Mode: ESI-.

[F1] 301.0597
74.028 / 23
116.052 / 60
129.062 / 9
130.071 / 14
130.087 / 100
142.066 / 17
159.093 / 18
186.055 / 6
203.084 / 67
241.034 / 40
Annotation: Mass differences fit H3PO4 to 203.084. Fragments with one fitting formula: 142.066 C10H8N-. Formula: undetermined. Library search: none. Retention time: 4.2 min.

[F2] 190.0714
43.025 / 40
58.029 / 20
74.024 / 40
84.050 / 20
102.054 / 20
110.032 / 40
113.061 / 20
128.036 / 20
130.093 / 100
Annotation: Ion C7H12NO5-, likely [M-H]- of C7H13NO5; structure open. Some main peaks are unassigned, so the spectrum may be mixed. Retention time: 4.2 min.

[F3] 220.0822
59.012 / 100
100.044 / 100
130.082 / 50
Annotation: Ion C8H14NO6-, likely [M-H]- of C8H15NO6; structure open. Retention time: 4.2 min.

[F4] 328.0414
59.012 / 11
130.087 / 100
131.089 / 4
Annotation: Fragments with one fitting formula: 59.012 C2H3O2-. Candidate ion formulas, none certain: C13H12FNO6P- (100% of fragment height). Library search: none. Retention time: 4.2 min.

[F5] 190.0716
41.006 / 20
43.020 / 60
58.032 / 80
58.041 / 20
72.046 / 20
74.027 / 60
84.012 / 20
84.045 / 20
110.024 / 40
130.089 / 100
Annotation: Ion formula C7H12NO5-; adduct and structure open. Retention time: 4.2 min.

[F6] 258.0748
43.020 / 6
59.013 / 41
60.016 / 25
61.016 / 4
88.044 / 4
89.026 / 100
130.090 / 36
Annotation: Candidate ion formulas, none certain: C7H17NO7P- (79% of fragment height). If C7H17NO7P-: main product ions: 59.013 C2H3O2-, 43.020 C2H3O-. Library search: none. Retention time: 4.2 min.

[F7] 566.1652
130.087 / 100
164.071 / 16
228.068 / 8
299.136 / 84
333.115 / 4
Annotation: Candidate ion formulas, none certain: C29H28NO11- (89% of fragment height). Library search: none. Retention time: 4.2 min.

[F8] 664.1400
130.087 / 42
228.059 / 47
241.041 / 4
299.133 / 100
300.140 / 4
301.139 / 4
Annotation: Candidate ion formulas, none certain: C29H31NO15P- (96% of fragment height). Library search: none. Retention time: 4.2 min.

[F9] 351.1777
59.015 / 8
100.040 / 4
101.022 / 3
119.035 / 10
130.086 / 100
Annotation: Best ion formula, uncertain: C14H27N2O8-. Retention time: 4.3 min.
Peaks:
  59.015 C2H3O2-
  119.035 C4H7O4-
  130.086 C6H12NO2-

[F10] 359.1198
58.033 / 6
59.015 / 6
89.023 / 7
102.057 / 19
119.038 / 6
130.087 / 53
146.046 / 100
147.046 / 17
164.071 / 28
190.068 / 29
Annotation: Fragments with one fitting formula: 102.057 C4H8NO2-, 89.023 C3H5O3-, 59.015 C2H3O2-. Formula: undetermined. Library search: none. Retention time: 4.3 min.

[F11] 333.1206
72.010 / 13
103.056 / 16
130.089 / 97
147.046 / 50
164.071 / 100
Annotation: Fragments with one fitting formula: 103.056 C8H7-, 72.010 C2H2NO2-. Formula: undetermined. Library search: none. Retention time: 4.3 min.

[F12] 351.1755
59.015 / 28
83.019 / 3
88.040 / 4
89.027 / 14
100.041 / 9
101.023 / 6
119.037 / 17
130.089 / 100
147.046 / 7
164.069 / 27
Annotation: Fragments with one fitting formula: 100.041 C4H6NO2-, 59.015 C2H3O2-. Formula: undetermined. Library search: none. Retention time: 4.3 min.

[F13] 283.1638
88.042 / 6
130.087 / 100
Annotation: Candidate ion formulas, none certain: C14H23N2O4- (59% of fragment height). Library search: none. Retention time: 4.3 min.

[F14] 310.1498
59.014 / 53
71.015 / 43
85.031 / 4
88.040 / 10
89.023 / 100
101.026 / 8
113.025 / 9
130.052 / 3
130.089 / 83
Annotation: Best ion formula, uncertain: C12H24NO8-. Retention time: 4.3 min.
Peaks:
  59.014 C2H3O2-
  71.015 C3H3O2-
  88.040 C3H6NO2-
  89.023 C3H5O3-
  113.025 C5H5O3-

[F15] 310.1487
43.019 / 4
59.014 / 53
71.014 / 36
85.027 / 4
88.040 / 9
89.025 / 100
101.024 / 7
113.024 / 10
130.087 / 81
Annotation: Best ion formula, uncertain: C12H24NO8-. Retention time: 4.3 min.
Peaks:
  59.014 C2H3O2-
  71.014 C3H3O2-
  88.040 C3H6NO2-
  89.025 C3H5O3-
  101.024 C4H5O3-
  113.024 C5H5O3-
  130.087 C6H12NO2-

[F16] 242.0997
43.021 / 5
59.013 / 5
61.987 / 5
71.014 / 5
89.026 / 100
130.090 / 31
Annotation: Fragments with one fitting formula: 71.014 C3H3O2-, 59.013 C2H3O2-. Formula: undetermined. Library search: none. Retention time: 4.3 min.

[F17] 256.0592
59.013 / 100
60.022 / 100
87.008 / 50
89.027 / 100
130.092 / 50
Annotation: Best ion formula, uncertain: C8H15ClNO6-. Class: Organooxygen compounds. This scan alone may not settle the call. Retention time: 4.3 min.
Peaks:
  59.013 C2H3O2-
  87.008 C3H3O3-

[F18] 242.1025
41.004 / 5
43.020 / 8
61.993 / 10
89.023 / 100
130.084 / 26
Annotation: Candidate ion formulas, none certain: C11H16NO5- (54% of fragment height). If right, neutral C11H17NO5, [M-H]-. If C11H16NO5-: main product ions: 89.023 C3H5O3-, 43.020 C2H3O-, 41.004 C2HO-. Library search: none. Retention time: 4.3 min.

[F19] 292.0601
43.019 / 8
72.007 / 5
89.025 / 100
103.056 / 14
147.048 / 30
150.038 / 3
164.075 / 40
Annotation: Candidate ion formulas, none certain: C9H14N3O6S- (91% of fragment height). If right, neutral C9H15N3O6S, [M-H]-. If C9H14N3O6S-: peaks explained: 164.075 C6H14NO2S-, 147.048 C6H11O2S-, 103.056 C8H7-, 89.025 C3H5O3-, 43.019 C2H3O-. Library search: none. Retention time: 4.3 min.

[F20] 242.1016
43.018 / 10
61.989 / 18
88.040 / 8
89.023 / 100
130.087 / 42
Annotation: Candidate ion formulas, none certain: C11H16NO5- (95% of fragment height). If C11H16NO5-: fragment formulas: 130.087 C6H12NO2-, 89.023 C3H5O3-, 88.040 C3H6NO2-, 43.018 C2H3O-. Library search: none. Retention time: 4.3 min.

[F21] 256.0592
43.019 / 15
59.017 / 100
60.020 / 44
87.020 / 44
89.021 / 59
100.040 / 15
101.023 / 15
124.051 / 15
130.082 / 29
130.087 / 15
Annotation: Best ion formula, uncertain: C8H15ClNO6-. This scan alone may not settle the call. Some main peaks are unassigned, so the spectrum may be mixed. Retention time: 4.3 min.

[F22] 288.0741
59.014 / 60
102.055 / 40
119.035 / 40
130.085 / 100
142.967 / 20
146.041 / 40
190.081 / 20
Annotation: Fragments with one fitting formula: 102.055 C4H8NO2-, 59.014 C2H3O2-. Formula: undetermined. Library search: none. Retention time: 4.3 min.

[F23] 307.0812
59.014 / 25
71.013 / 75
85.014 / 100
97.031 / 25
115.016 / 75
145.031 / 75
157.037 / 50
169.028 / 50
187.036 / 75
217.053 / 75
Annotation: Fragments with one fitting formula: 71.013 C3H3O2-, 59.014 C2H3O2-. Formula: undetermined. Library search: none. Retention time: 4.3 min.

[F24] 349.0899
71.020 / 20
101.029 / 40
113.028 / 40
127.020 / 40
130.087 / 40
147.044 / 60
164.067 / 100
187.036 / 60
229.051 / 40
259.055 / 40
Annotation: Mass differences fit C6H10O5 to 187.036. Formula: undetermined. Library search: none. Retention time: 4.3 min.

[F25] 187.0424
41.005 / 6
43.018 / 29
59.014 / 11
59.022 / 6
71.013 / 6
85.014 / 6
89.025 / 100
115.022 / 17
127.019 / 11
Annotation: Candidate ion formulas, none certain: C8H11O3S- (71% of fragment height). If right, neutral C8H12O3S, [M-H]-. If C8H11O3S-: main product ions: 115.022 C5H7OS-, 89.025 C3H5O3-, 71.013 C3H3O2-, 59.014 C2H3O2-, 43.018 C2H3O-. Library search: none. Retention time: 4.3 min.

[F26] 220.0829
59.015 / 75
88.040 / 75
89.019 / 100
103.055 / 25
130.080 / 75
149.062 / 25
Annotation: Ion formula C8H14NO6-; adduct and structure open. This scan alone may not settle the call. Retention time: 4.3 min.

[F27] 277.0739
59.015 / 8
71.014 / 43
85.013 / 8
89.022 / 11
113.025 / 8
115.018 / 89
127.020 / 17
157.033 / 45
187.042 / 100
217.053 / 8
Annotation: Fragments with one fitting formula: 113.025 C5H5O3-, 71.014 C3H3O2-, 59.015 C2H3O2-. Formula: undetermined. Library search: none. Retention time: 4.3 min.

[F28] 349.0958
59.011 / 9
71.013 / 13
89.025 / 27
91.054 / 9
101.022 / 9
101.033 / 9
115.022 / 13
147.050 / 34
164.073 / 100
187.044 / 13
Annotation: Mass differences fit C6H10O5 to 187.044. Fragments with one fitting formula: 71.013 C3H3O2-. Formula: undetermined. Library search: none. Retention time: 4.3 min.

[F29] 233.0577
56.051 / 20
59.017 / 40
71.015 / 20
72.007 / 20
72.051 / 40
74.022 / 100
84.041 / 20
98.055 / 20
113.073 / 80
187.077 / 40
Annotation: Ion formula C8H13N2O4S-; adduct and structure open. This scan alone may not settle the call. Some main peaks are unassigned, so the spectrum may be mixed. Retention time: 4.3 min.

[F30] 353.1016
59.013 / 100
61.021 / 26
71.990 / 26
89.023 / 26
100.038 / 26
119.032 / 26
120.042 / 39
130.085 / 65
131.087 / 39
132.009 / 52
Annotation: Fragments with one fitting formula: 89.023 C3H5O3-, 59.013 C2H3O2-. Formula: undetermined. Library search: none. Retention time: 4.3 min.

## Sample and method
Species: Homo sapiens
Mass spectrometer: ABI Sciex 6600 TripleTOF
Preparation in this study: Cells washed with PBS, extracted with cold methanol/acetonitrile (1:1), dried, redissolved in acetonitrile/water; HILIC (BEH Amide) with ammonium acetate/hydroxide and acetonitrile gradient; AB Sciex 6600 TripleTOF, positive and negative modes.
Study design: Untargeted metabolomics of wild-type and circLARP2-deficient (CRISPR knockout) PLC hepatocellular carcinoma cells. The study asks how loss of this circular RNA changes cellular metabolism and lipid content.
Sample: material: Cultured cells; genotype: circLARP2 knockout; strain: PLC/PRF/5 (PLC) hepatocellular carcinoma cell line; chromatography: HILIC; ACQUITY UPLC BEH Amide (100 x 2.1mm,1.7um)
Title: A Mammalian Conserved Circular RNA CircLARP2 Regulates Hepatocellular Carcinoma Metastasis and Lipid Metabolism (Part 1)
